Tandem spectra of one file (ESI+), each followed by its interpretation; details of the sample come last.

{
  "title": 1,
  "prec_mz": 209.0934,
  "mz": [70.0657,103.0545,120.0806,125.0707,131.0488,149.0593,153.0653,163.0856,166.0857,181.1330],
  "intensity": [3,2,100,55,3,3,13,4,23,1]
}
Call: [M+H]+ of C10H12N2O3; best candidate, uncertain: N-carbamoylphenylalanine, NC(=O)NC(Cc1ccccc1)C(=O)O. Class: Carboxylic acids and derivatives. It comes off at 12.1 min.
Possible structures for C10H12N2O3 [M+H]+ (probability): N-carbamoylphenylalanine, NC(=O)NC(Cc1ccccc1)C(=O)O 0.69 | something else 0.31
Assigned peaks: m/z 120.0806 C8H10N+ | m/z 125.0707 C6H9N2O+ | m/z 153.0653 C7H9N2O2+ | m/z 166.0857 C9H12NO2+

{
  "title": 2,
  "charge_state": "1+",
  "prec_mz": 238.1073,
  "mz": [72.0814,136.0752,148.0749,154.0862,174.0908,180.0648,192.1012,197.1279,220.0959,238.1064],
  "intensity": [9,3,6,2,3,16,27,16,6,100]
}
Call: Ion C12H16NO4+, likely [M+H]+ of C12H15NO4; structure open. It comes off at 12.0 min.
Assigned peaks: m/z 72.0814 C4H10N+ | m/z 136.0752 C8H10NO+ | m/z 148.0749 C9H10NO+ | m/z 154.0862 C8H12NO2+ | m/z 174.0908 C11H12NO+ | m/z 180.0648 C9H10NO3+ | m/z 192.1012 C11H14NO2+ | m/z 220.0959 C12H14NO3+ | m/z 238.1064 C12H16NO4+ (precursor)

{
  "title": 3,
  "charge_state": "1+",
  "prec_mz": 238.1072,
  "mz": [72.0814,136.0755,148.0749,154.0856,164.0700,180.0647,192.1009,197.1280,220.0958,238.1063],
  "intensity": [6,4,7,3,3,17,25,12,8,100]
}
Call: Ion C12H16NO4+, likely [M+H]+ of C12H15NO4; structure open. It comes off at 12.0 min.
Assigned peaks: m/z 72.0814 C4H10N+ | m/z 136.0755 C8H10NO+ | m/z 148.0749 C9H10NO+ | m/z 154.0856 C8H12NO2+ | m/z 164.0700 C9H10NO2+ | m/z 180.0647 C9H10NO3+ | m/z 192.1009 C11H14NO2+ | m/z 220.0958 C12H14NO3+ | m/z 238.1063 C12H16NO4+ (precursor)

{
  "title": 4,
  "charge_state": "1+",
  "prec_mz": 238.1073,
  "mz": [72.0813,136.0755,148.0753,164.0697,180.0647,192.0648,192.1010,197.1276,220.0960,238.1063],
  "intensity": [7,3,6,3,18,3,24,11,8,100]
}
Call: Ion C12H16NO4+, likely [M+H]+ of C12H15NO4; structure open. It comes off at 12.0 min.
Assigned peaks: m/z 72.0813 C4H10N+ | m/z 136.0755 C8H10NO+ | m/z 148.0753 C9H10NO+ | m/z 164.0697 C9H10NO2+ | m/z 180.0647 C9H10NO3+ | m/z 192.0648 C10H10NO3+ | m/z 192.1010 C11H14NO2+ | m/z 220.0960 C12H14NO3+ | m/z 238.1063 C12H16NO4+ (precursor)

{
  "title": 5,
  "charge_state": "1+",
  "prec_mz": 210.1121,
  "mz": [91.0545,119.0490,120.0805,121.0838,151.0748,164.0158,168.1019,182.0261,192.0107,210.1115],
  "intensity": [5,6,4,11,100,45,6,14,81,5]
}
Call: The ion is C11H16NO3+. This scan alone may not settle the call. It comes off at 11.9 min.

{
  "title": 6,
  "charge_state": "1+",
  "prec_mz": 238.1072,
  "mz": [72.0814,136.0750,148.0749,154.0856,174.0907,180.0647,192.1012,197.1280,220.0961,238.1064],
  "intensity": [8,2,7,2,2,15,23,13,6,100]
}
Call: Ion C12H16NO4+, likely [M+H]+ of C12H15NO4; structure open. It comes off at 12.2 min.
Assigned peaks: m/z 72.0814 C4H10N+ | m/z 136.0750 C8H10NO+ | m/z 148.0749 C9H10NO+ | m/z 154.0856 C8H12NO2+ | m/z 174.0907 C11H12NO+ | m/z 180.0647 C9H10NO3+ | m/z 192.1012 C11H14NO2+ | m/z 220.0961 C12H14NO3+ | m/z 238.1064 C12H16NO4+ (precursor)

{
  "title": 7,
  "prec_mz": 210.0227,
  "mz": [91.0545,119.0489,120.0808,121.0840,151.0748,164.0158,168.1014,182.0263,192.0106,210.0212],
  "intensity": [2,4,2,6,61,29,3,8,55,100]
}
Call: Ion C9H8NO3S+, likely [M+H]+ of C9H7NO3S; structure open. It comes off at 11.9 min.
Assigned peaks: m/z 119.0489 C8H7O+ | m/z 164.0158 C8H6NOS+ | m/z 182.0263 C8H8NO2S+ | m/z 192.0106 C9H6NO2S+ | m/z 210.0212 C9H8NO3S+ (precursor)

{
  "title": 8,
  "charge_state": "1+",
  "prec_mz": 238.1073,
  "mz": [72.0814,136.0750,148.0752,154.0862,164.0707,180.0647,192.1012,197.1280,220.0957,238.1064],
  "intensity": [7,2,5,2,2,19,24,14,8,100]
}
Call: Ion C12H16NO4+, likely [M+H]+ of C12H15NO4; structure open. It comes off at 12.0 min.
Assigned peaks: m/z 72.0814 C4H10N+ | m/z 136.0750 C8H10NO+ | m/z 148.0752 C9H10NO+ | m/z 154.0862 C8H12NO2+ | m/z 164.0707 C9H10NO2+ | m/z 180.0647 C9H10NO3+ | m/z 192.1012 C11H14NO2+ | m/z 220.0957 C12H14NO3+ | m/z 238.1064 C12H16NO4+ (precursor)

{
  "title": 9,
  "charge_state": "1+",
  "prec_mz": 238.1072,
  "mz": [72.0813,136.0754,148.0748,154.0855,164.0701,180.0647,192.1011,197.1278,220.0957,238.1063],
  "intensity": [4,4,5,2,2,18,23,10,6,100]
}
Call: Ion C12H16NO4+, likely [M+H]+ of C12H15NO4; structure open. It comes off at 12.1 min.
Assigned peaks: m/z 72.0813 C4H10N+ | m/z 136.0754 C8H10NO+ | m/z 148.0748 C9H10NO+ | m/z 154.0855 C8H12NO2+ | m/z 164.0701 C9H10NO2+ | m/z 180.0647 C9H10NO3+ | m/z 192.1011 C11H14NO2+ | m/z 220.0957 C12H14NO3+ | m/z 238.1063 C12H16NO4+ (precursor)

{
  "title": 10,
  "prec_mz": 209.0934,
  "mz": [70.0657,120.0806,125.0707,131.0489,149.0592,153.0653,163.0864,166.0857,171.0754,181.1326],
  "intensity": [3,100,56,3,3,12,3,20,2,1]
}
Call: [M+H]+ of C10H12N2O3; best candidate, uncertain: N-carbamoylphenylalanine, NC(=O)NC(Cc1ccccc1)C(=O)O. Class: Carboxylic acids and derivatives. It comes off at 12.1 min.
Possible structures for C10H12N2O3 [M+H]+ (probability): N-carbamoylphenylalanine, NC(=O)NC(Cc1ccccc1)C(=O)O 0.69 | something else 0.31
Assigned peaks: m/z 120.0806 C8H10N+ | m/z 125.0707 C6H9N2O+ | m/z 153.0653 C7H9N2O2+ | m/z 166.0857 C9H12NO2+

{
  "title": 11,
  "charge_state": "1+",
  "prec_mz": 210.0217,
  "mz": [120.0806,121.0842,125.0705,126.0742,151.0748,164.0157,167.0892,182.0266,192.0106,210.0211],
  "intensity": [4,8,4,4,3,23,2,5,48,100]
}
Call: Ion C9H8NO3S+, likely [M+H]+ of C9H7NO3S; structure open. It comes off at 12.2 min.
Assigned peaks: m/z 164.0157 C8H6NOS+ | m/z 182.0266 C8H8NO2S+ | m/z 192.0106 C9H6NO2S+ | m/z 210.0211 C9H8NO3S+ (precursor)

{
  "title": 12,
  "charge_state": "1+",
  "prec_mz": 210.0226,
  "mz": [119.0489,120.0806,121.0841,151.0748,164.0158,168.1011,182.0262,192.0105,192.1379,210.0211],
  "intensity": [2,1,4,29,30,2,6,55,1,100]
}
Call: Ion C9H8NO3S+, likely [M+H]+ of C9H7NO3S; structure open. It comes off at 12.0 min.
Assigned peaks: m/z 119.0489 C8H7O+ | m/z 164.0158 C8H6NOS+ | m/z 182.0262 C8H8NO2S+ | m/z 192.0105 C9H6NO2S+ | m/z 210.0211 C9H8NO3S+ (precursor)

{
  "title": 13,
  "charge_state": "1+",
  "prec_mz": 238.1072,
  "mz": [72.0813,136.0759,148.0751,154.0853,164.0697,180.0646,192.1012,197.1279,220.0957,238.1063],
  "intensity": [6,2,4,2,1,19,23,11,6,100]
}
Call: Ion C12H16NO4+, likely [M+H]+ of C12H15NO4; structure open. It comes off at 12.2 min.
Assigned peaks: m/z 72.0813 C4H10N+ | m/z 136.0759 C8H10NO+ | m/z 148.0751 C9H10NO+ | m/z 154.0853 C8H12NO2+ | m/z 164.0697 C9H10NO2+ | m/z 180.0646 C9H10NO3+ | m/z 192.1012 C11H14NO2+ | m/z 220.0957 C12H14NO3+ | m/z 238.1063 C12H16NO4+ (precursor)

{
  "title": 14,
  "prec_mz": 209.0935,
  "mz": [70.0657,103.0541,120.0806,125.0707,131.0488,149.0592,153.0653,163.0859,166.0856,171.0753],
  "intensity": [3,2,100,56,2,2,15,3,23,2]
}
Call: [M+H]+ of C10H12N2O3; best candidate, uncertain: N-carbamoylphenylalanine, NC(=O)NC(Cc1ccccc1)C(=O)O. Class: Carboxylic acids and derivatives. It comes off at 12.2 min.
Possible structures for C10H12N2O3 [M+H]+ (probability): N-carbamoylphenylalanine, NC(=O)NC(Cc1ccccc1)C(=O)O 0.69 | something else 0.31
Assigned peaks: m/z 120.0806 C8H10N+ | m/z 125.0707 C6H9N2O+ | m/z 153.0653 C7H9N2O2+ | m/z 166.0856 C9H12NO2+

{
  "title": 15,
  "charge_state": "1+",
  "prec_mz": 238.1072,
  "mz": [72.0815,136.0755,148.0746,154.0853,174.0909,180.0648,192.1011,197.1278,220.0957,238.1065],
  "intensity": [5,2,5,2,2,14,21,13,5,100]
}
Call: Ion C12H16NO4+, likely [M+H]+ of C12H15NO4; structure open. It comes off at 12.2 min.
Assigned peaks: m/z 72.0815 C4H10N+ | m/z 136.0755 C8H10NO+ | m/z 148.0746 C9H10NO+ | m/z 154.0853 C8H12NO2+ | m/z 174.0909 C11H12NO+ | m/z 180.0648 C9H10NO3+ | m/z 192.1011 C11H14NO2+ | m/z 220.0957 C12H14NO3+ | m/z 238.1065 C12H16NO4+ (precursor)

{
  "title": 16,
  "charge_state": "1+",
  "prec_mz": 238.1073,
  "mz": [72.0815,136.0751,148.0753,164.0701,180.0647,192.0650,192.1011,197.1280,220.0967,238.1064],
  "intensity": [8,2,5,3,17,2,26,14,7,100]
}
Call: Ion C12H16NO4+, likely [M+H]+ of C12H15NO4; structure open. It comes off at 11.9 min.
Assigned peaks: m/z 72.0815 C4H10N+ | m/z 136.0751 C8H10NO+ | m/z 148.0753 C9H10NO+ | m/z 164.0701 C9H10NO2+ | m/z 180.0647 C9H10NO3+ | m/z 192.0650 C10H10NO3+ | m/z 192.1011 C11H14NO2+ | m/z 220.0967 C12H14NO3+ | m/z 238.1064 C12H16NO4+ (precursor)

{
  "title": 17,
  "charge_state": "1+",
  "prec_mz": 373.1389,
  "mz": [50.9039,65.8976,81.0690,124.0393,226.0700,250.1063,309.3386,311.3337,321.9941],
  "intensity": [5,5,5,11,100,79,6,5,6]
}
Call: Formula candidates: C19H21N2O6+, score 0.33. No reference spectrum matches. It comes off at 12.1 min.

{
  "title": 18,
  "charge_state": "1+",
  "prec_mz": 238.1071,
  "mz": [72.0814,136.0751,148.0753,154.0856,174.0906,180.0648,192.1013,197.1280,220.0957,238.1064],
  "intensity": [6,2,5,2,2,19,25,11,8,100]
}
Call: Ion C12H16NO4+, likely [M+H]+ of C12H15NO4; structure open. It comes off at 12.2 min.
Assigned peaks: m/z 72.0814 C4H10N+ | m/z 136.0751 C8H10NO+ | m/z 148.0753 C9H10NO+ | m/z 154.0856 C8H12NO2+ | m/z 174.0906 C11H12NO+ | m/z 180.0648 C9H10NO3+ | m/z 192.1013 C11H14NO2+ | m/z 220.0957 C12H14NO3+ | m/z 238.1064 C12H16NO4+ (precursor)

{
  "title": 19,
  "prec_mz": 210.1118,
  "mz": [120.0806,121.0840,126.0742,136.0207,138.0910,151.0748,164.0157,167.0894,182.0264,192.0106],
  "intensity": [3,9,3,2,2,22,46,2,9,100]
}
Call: Tentative composition C11H16NO3+. This scan alone may not settle the call. It comes off at 12.0 min.

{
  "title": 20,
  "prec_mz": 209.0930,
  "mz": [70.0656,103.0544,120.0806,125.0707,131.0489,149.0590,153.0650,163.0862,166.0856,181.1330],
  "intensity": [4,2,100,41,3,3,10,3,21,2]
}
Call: [M+H]+ of C10H12N2O3; best candidate, uncertain: N-carbamoylphenylalanine, NC(=O)NC(Cc1ccccc1)C(=O)O. Class: Carboxylic acids and derivatives. It comes off at 12.0 min.
Possible structures for C10H12N2O3 [M+H]+ (probability): N-carbamoylphenylalanine, NC(=O)NC(Cc1ccccc1)C(=O)O 0.69 | something else 0.31
Assigned peaks: m/z 120.0806 C8H10N+ | m/z 125.0707 C6H9N2O+ | m/z 153.0650 C7H9N2O2+ | m/z 166.0856 C9H12NO2+

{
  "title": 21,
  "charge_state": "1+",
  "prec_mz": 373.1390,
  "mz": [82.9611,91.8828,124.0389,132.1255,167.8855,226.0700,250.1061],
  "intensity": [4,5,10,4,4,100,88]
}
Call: Formula candidates: C19H21N2O6+, score 0.60. Top candidate: [M+H]+ of C19H20N2O6. Assuming C19H21N2O6+: assigned ions: 250.1061 C13H16NO4+, 226.0700 C10H12NO5+, 124.0389 C6H6NO2+. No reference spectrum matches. It comes off at 12.0 min.

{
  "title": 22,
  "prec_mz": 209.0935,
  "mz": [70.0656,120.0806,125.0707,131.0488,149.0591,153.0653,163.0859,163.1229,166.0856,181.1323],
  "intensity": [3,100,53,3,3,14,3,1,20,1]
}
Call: [M+H]+ of C10H12N2O3; best candidate, uncertain: N-carbamoylphenylalanine, NC(=O)NC(Cc1ccccc1)C(=O)O. Class: Carboxylic acids and derivatives. It comes off at 12.2 min.
Possible structures for C10H12N2O3 [M+H]+ (probability): N-carbamoylphenylalanine, NC(=O)NC(Cc1ccccc1)C(=O)O 0.69 | something else 0.31
Assigned peaks: m/z 120.0806 C8H10N+ | m/z 125.0707 C6H9N2O+ | m/z 153.0653 C7H9N2O2+ | m/z 166.0856 C9H12NO2+

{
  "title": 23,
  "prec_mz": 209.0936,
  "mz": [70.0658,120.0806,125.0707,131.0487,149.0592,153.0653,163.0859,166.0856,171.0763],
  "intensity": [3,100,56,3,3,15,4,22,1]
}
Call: [M+H]+ of C10H12N2O3; best candidate, uncertain: N-carbamoylphenylalanine, NC(=O)NC(Cc1ccccc1)C(=O)O. Class: Carboxylic acids and derivatives. It comes off at 12.2 min.
Possible structures for C10H12N2O3 [M+H]+ (probability): N-carbamoylphenylalanine, NC(=O)NC(Cc1ccccc1)C(=O)O 0.69 | something else 0.31
Assigned peaks: m/z 120.0806 C8H10N+ | m/z 125.0707 C6H9N2O+ | m/z 153.0653 C7H9N2O2+ | m/z 163.0859 C9H11N2O+ | m/z 166.0856 C9H12NO2+

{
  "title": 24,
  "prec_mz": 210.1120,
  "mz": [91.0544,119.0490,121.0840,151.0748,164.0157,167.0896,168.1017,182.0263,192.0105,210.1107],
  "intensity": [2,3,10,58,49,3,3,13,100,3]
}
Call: Tentative composition C11H16NO3+. This scan alone may not settle the call. It comes off at 12.0 min.

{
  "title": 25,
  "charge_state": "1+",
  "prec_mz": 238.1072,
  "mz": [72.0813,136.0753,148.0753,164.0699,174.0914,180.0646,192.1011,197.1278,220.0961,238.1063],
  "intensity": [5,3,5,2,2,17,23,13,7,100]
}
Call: Ion C12H16NO4+, likely [M+H]+ of C12H15NO4; structure open. It comes off at 12.1 min.
Assigned peaks: m/z 72.0813 C4H10N+ | m/z 136.0753 C8H10NO+ | m/z 148.0753 C9H10NO+ | m/z 164.0699 C9H10NO2+ | m/z 174.0914 C11H12NO+ | m/z 180.0646 C9H10NO3+ | m/z 192.1011 C11H14NO2+ | m/z 220.0961 C12H14NO3+ | m/z 238.1063 C12H16NO4+ (precursor)

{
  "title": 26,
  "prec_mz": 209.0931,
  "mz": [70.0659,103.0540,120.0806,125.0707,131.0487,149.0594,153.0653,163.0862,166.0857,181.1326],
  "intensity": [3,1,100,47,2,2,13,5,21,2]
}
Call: [M+H]+ of C10H12N2O3; best candidate, uncertain: N-carbamoylphenylalanine, NC(=O)NC(Cc1ccccc1)C(=O)O. Class: Carboxylic acids and derivatives. It comes off at 12.0 min.
Possible structures for C10H12N2O3 [M+H]+ (probability): N-carbamoylphenylalanine, NC(=O)NC(Cc1ccccc1)C(=O)O 0.69 | something else 0.31
Assigned peaks: m/z 120.0806 C8H10N+ | m/z 125.0707 C6H9N2O+ | m/z 153.0653 C7H9N2O2+ | m/z 163.0862 C9H11N2O+ | m/z 166.0857 C9H12NO2+

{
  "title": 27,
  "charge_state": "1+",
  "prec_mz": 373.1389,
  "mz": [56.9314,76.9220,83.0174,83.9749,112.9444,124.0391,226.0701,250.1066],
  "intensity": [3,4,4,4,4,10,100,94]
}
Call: Formula candidates: C19H21N2O6+, score 0.38. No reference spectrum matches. It comes off at 12.1 min.

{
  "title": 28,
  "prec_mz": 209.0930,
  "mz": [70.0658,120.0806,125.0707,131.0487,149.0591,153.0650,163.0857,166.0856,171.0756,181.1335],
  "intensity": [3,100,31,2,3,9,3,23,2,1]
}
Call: [M+H]+ of C10H12N2O3; best candidate, uncertain: N-carbamoylphenylalanine, NC(=O)NC(Cc1ccccc1)C(=O)O. Class: Carboxylic acids and derivatives. It comes off at 12.0 min.
Possible structures for C10H12N2O3 [M+H]+ (probability): N-carbamoylphenylalanine, NC(=O)NC(Cc1ccccc1)C(=O)O 0.69 | something else 0.31
Assigned peaks: m/z 120.0806 C8H10N+ | m/z 125.0707 C6H9N2O+ | m/z 153.0650 C7H9N2O2+ | m/z 166.0856 C9H12NO2+

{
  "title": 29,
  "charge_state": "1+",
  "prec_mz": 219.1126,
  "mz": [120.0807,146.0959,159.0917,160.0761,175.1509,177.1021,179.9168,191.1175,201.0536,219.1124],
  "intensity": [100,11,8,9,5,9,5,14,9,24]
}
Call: Ion C12H15N2O2+, likely [M+H]+ of C12H14N2O2; structure open. Class: Carboxylic acids and derivatives. It comes off at 12.1 min.
Possible structures for C12H14N2O2 [M+H]+ (probability): Cyclo(L-Phe-Ala), CC1NC(=O)C(Cc2ccccc2)NC1=O 0.31 | something else 0.69
Assigned peaks: m/z 120.0807 C8H10N+ | m/z 146.0959 C10H12N+ | m/z 159.0917 C10H11N2+ | m/z 160.0761 C10H10NO+ | m/z 177.1021 C10H13N2O+ | m/z 191.1175 C11H15N2O+ | m/z 219.1124 C12H15N2O2+ (precursor)

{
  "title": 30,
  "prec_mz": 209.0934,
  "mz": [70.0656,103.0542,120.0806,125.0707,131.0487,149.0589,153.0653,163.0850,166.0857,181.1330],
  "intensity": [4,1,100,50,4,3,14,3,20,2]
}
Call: [M+H]+ of C10H12N2O3; best candidate, uncertain: N-carbamoylphenylalanine, NC(=O)NC(Cc1ccccc1)C(=O)O. Class: Carboxylic acids and derivatives. It comes off at 12.0 min.
Possible structures for C10H12N2O3 [M+H]+ (probability): N-carbamoylphenylalanine, NC(=O)NC(Cc1ccccc1)C(=O)O 0.69 | something else 0.31
Assigned peaks: m/z 120.0806 C8H10N+ | m/z 125.0707 C6H9N2O+ | m/z 153.0653 C7H9N2O2+ | m/z 166.0857 C9H12NO2+

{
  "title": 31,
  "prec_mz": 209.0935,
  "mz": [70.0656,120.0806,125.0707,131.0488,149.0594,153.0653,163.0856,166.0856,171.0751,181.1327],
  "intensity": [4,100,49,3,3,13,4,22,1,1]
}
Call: [M+H]+ of C10H12N2O3; best candidate, uncertain: N-carbamoylphenylalanine, NC(=O)NC(Cc1ccccc1)C(=O)O. Class: Carboxylic acids and derivatives. It comes off at 12.1 min.
Possible structures for C10H12N2O3 [M+H]+ (probability): N-carbamoylphenylalanine, NC(=O)NC(Cc1ccccc1)C(=O)O 0.69 | something else 0.31
Assigned peaks: m/z 120.0806 C8H10N+ | m/z 125.0707 C6H9N2O+ | m/z 153.0653 C7H9N2O2+ | m/z 163.0856 C9H11N2O+ | m/z 166.0856 C9H12NO2+

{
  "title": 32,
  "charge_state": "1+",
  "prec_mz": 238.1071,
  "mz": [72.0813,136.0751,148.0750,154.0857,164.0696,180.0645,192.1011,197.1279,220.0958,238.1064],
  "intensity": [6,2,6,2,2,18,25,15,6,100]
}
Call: Ion C12H16NO4+, likely [M+H]+ of C12H15NO4; structure open. It comes off at 12.1 min.
Assigned peaks: m/z 72.0813 C4H10N+ | m/z 136.0751 C8H10NO+ | m/z 148.0750 C9H10NO+ | m/z 154.0857 C8H12NO2+ | m/z 164.0696 C9H10NO2+ | m/z 180.0645 C9H10NO3+ | m/z 192.1011 C11H14NO2+ | m/z 220.0958 C12H14NO3+ | m/z 238.1064 C12H16NO4+ (precursor)

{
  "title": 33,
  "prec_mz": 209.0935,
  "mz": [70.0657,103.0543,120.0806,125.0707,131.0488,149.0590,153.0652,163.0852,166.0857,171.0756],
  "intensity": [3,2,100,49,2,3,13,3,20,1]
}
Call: [M+H]+ of C10H12N2O3; best candidate, uncertain: N-carbamoylphenylalanine, NC(=O)NC(Cc1ccccc1)C(=O)O. Class: Carboxylic acids and derivatives. It comes off at 12.1 min.
Possible structures for C10H12N2O3 [M+H]+ (probability): N-carbamoylphenylalanine, NC(=O)NC(Cc1ccccc1)C(=O)O 0.69 | something else 0.31
Assigned peaks: m/z 120.0806 C8H10N+ | m/z 125.0707 C6H9N2O+ | m/z 153.0652 C7H9N2O2+ | m/z 166.0857 C9H12NO2+

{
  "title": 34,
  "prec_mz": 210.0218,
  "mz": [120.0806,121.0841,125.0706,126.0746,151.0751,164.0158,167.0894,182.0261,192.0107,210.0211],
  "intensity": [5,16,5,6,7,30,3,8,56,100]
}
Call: Ion C9H8NO3S+, likely [M+H]+ of C9H7NO3S; structure open. It comes off at 12.2 min.
Assigned peaks: m/z 164.0158 C8H6NOS+ | m/z 182.0261 C8H8NO2S+ | m/z 192.0107 C9H6NO2S+ | m/z 210.0211 C9H8NO3S+ (precursor)

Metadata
Species: Streptomyces coelicolor
Instrument: Diones UltiMate 3000
Preparation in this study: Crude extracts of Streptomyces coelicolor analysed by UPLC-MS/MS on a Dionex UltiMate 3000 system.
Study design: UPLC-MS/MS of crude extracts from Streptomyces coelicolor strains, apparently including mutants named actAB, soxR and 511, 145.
Study: Streptomyces data August 2019
Tags: Streptomyces
Repository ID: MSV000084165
